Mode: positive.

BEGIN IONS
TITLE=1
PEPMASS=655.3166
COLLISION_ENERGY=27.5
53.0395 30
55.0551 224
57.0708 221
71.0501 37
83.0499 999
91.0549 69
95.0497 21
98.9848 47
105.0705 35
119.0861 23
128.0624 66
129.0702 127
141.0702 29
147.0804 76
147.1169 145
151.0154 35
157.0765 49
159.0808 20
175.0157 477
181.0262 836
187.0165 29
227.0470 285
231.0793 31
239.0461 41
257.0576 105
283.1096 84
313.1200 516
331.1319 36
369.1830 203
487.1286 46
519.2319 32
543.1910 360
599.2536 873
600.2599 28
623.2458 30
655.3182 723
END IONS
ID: Best ion formula, uncertain: C33H53O9P2+.
Chance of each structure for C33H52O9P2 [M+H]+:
  CC(C)(C)c1ccc(OP(=O)(O)OCC2(CO)COP(=O)(Oc3ccc(C(C)(C)C)cc3C(C)(C)C)OC2)c(C(C)(C)C)c1 (in silico) 0.13
  none of these 0.87

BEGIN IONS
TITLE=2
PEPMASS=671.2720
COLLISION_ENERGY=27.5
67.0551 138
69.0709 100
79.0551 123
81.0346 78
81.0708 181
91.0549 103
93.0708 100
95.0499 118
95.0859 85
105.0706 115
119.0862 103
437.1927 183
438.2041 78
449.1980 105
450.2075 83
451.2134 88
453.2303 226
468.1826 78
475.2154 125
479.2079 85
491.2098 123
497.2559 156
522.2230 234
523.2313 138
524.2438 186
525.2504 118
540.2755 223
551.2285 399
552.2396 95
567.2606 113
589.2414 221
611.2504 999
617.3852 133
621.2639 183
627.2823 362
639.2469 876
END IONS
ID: Losses from the precursor: CH4O to 639.2469, CO2 to 627.2823, C6H12O6 to 491.2098. Best ion formula, uncertain: C36H39N4O9+.

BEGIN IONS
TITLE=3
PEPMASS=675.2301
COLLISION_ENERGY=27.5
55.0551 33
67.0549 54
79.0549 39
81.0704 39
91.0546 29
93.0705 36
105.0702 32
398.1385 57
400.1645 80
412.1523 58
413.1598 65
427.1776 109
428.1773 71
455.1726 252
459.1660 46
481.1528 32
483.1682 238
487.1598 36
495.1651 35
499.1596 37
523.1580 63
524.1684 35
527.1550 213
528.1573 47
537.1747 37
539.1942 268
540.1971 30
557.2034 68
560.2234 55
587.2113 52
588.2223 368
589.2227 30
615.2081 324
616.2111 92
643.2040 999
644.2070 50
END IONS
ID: Losses from the precursor: CH4O to 643.2040. By mass alone: 67.0549 C5H7+.

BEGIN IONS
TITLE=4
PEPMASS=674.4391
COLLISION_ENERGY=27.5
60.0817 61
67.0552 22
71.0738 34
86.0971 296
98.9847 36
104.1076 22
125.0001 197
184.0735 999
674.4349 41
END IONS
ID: Best ion formula, uncertain: C35H65NO9P+. Class: Glycerophospholipids.

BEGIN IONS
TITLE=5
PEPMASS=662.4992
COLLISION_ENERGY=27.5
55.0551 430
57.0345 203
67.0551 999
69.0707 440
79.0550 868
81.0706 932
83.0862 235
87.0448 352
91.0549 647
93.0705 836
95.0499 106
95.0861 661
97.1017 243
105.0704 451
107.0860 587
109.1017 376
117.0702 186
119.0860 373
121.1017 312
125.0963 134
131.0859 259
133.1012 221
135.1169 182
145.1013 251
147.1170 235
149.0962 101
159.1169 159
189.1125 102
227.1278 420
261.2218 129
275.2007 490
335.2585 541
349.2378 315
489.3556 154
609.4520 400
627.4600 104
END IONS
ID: Best ion formula, uncertain: C39H68NO7+.

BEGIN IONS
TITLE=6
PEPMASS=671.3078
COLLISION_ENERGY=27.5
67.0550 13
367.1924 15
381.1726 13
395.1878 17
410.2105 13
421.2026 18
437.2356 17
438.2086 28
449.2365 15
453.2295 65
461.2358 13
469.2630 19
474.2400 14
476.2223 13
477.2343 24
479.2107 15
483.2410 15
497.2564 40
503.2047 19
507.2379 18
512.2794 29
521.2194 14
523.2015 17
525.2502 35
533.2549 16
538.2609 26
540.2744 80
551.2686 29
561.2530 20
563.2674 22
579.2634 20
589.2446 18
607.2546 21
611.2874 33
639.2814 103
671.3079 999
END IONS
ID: Losses from the precursor: C2H4O2 to 611.2874, C6H10O4 to 525.2502. Likely formula C37H42N4O8 ([M+H]+, ion C37H43N4O8+). Class: Tetrapyrroles and derivatives.
Chance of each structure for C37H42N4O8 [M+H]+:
  CCC1c2cc3[nH]c(c(C(=O)C(=O)OC)c4nc(cc5[nH]c(cc(n2)C1C)c(C(C)=O)c5C)C(C)C4CCC(=O)OC)c(C(=O)OC)c3C 0.11
  CCc1c(C(=O)OC)c2[nH]c1cc1nc(cc3[nH]c(cc4nc(c2CC(=O)OC)C(CCC(=O)OC)C4C)c(C)c3C=O)C(=O)C1(C)CC 0.08
  none of these 0.81

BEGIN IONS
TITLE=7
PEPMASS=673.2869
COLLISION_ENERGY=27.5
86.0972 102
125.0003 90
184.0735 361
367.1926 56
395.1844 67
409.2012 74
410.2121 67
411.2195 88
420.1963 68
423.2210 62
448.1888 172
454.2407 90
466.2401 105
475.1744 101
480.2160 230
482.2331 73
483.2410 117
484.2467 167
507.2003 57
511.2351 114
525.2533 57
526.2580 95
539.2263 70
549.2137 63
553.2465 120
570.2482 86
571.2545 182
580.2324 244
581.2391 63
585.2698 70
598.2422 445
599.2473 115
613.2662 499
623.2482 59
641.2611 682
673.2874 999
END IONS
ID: Losses from the precursor: CH4O to 641.2611, C2H4O2 to 613.2662, C6H10O5 to 511.2351. By mass alone: 86.0972 C5H12N+. Ranked ion formulas (unconfirmed): C36H41N4O9+ (93% of fragment height).

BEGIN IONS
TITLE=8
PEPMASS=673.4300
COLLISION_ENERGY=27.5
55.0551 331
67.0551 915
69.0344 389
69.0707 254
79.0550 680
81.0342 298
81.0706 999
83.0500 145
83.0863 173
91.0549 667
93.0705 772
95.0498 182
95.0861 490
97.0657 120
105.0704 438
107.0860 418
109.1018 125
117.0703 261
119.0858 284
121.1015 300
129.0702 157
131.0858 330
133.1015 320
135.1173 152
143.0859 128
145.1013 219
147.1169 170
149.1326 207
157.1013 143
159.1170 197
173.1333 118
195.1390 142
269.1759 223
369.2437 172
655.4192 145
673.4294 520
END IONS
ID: By mass alone: 105.0704 C8H9+, 95.0861 C7H11+, 93.0705 C7H9+, 91.0549 C7H7+, 81.0706 C6H9+.

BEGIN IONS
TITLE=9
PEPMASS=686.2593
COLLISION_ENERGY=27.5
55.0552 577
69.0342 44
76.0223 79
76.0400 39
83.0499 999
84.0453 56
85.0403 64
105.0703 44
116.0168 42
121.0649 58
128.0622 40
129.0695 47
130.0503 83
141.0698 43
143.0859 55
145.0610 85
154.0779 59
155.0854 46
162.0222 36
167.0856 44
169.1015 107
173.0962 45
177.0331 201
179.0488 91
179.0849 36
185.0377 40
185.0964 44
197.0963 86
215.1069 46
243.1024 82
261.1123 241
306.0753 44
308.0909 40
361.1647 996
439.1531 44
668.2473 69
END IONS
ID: By mass alone: 169.1015 C13H13+, 145.0610 C5H9N2O3+, 130.0503 C5H8NO3+, 85.0403 C3H5N2O+, 83.0499 C5H7O+.

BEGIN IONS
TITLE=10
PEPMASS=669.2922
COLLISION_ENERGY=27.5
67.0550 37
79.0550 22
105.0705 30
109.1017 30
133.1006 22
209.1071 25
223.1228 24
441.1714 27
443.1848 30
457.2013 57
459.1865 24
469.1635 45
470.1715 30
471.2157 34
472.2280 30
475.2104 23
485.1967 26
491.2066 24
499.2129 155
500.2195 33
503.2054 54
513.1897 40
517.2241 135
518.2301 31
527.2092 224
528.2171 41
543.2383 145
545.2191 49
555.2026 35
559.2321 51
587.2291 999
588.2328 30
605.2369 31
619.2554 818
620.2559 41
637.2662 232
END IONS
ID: Losses from the precursor: CH4O to 637.2662. Best ion formula, uncertain: C37H41N4O8+. Class: Tetrapyrroles and derivatives.

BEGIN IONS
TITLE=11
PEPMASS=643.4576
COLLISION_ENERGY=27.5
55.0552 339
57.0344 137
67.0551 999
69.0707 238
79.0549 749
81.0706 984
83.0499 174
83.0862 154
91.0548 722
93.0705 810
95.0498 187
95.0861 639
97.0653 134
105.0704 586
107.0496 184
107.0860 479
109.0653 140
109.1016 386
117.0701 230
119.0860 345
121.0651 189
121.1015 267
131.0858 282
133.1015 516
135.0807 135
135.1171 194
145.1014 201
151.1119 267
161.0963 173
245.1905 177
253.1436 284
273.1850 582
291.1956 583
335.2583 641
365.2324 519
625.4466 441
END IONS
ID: Best ion formula, uncertain: C39H63O7+.

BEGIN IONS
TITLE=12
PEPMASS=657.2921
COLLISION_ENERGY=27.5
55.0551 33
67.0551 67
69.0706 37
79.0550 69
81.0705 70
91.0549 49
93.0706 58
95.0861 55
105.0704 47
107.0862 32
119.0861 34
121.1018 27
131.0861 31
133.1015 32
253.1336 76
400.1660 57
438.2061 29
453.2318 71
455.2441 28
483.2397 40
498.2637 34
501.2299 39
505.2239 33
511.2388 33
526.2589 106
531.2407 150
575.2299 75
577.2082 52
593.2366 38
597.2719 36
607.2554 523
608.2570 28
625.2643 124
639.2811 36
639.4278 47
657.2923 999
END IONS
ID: Likely formula C36H40N4O8 ([M+H]+, ion C36H41N4O8+). Class: Tetrapyrroles and derivatives.
Chance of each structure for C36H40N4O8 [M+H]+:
  Cc1c2[nH]c(c1CCC(=O)O)C=c1[nH]c(c(CCC(=O)O)c1C)=Cc1[nH]c(c(CCC(=O)O)c1C)C=c1[nH]c(c(CCC(=O)O)c1C)=C2 0.31
  C=CC1=C(C)C(=CC2=NC(=C3c4[nH]c(Cc5[nH]c(C=O)c(C=O)c5CC)c(C)c4C(O)C3C(=O)OC)C(CCC(=O)OC)C2C)NC1=O (in silico) 0.04
  C=CC1=C(C)C(=CC2=NC(=C3c4[nH]c(C(O)c5[nH]c(C=O)c(C)c5CC)c(C)c4C(=O)C3C(=O)OC)C(CCC(=O)OC)C2C)NC1=O (in silico) 0.03
  none of these 0.62

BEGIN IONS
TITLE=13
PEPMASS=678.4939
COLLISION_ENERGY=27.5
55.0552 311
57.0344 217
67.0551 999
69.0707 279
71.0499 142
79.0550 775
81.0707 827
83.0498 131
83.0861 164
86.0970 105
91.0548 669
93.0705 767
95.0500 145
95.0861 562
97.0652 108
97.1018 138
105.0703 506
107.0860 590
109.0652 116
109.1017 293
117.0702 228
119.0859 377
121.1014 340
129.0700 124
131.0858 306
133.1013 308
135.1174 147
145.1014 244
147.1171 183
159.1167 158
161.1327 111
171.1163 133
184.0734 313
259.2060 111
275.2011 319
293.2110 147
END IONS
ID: By mass alone: 107.0860 C8H11+, 95.0861 C7H11+, 93.0705 C7H9+, 91.0548 C7H7+, 79.0550 C6H7+.

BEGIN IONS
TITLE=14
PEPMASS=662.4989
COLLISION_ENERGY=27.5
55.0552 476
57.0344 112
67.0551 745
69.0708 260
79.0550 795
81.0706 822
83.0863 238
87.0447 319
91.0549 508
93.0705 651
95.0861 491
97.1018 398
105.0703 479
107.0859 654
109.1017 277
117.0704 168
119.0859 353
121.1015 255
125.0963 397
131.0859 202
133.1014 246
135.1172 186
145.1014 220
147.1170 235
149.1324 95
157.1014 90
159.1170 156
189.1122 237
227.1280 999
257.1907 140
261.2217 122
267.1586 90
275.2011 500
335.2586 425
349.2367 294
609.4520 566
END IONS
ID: Best ion formula, uncertain: C39H68NO7+.

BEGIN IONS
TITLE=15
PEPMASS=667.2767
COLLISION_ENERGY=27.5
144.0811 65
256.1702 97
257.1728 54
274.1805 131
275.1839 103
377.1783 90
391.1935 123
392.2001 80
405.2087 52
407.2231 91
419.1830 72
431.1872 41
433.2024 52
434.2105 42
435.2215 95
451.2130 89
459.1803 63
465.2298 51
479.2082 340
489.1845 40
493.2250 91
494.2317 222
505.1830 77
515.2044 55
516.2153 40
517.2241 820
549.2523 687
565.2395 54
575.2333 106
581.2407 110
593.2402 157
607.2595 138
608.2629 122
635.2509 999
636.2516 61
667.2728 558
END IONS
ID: Losses from the precursor: CH4O to 635.2509. By mass alone: 144.0811 C10H10N+.

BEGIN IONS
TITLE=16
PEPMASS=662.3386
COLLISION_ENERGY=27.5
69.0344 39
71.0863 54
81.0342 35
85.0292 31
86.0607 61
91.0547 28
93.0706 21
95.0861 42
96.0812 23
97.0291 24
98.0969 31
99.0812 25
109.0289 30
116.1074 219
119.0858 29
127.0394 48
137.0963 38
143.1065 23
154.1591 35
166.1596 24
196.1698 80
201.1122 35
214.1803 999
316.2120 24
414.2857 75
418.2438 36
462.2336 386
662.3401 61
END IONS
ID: By mass alone: 116.1074 C6H14NO+, 86.0607 C4H8NO+. Ranked ion formulas (unconfirmed): C31H52NO14+ (92% of fragment height).

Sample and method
Species named by the depositors: Helianthus annuus
MS platform: Q Exactive
Study: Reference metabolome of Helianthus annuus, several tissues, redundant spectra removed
